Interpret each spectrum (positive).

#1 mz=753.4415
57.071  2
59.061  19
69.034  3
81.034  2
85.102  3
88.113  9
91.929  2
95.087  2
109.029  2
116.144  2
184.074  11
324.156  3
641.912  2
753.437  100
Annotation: Low-mass fragments fit 116.144 C7H18N+, 95.087 C7H11+, 88.113 C5H14N+, 85.102 C6H13+, 59.061 C2H7N2+, 57.071 C4H9+. Formula: undetermined. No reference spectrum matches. RT = 389 s

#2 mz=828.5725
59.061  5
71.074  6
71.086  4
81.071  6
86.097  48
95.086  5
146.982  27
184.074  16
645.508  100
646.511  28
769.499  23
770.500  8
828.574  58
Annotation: Precursor loses C3H9N to 769.499. Fragments: 769.499 C40H75NaO10P+, 146.982 C2H5NaO4P+, 86.097 C5H12N+, 81.071 C6H9+. Tentatively the lipid PC 35:1;O2 (C43H84NO10P, [M+Na]+). RT = 391 s

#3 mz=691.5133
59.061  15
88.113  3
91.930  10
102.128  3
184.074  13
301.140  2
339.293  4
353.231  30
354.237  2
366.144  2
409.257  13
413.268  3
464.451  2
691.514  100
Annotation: Low-mass fragments fit 102.128 C6H16N+, 88.113 C5H14N+, 59.061 C2H7N2+. Formula: undetermined. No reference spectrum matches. RT = 390 s

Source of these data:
MS platform: Q-Exactive
Preparation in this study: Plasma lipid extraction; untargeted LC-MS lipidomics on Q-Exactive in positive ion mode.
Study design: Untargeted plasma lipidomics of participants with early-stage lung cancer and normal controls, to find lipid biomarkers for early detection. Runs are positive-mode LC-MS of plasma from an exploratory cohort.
Run type: pooled QC
Data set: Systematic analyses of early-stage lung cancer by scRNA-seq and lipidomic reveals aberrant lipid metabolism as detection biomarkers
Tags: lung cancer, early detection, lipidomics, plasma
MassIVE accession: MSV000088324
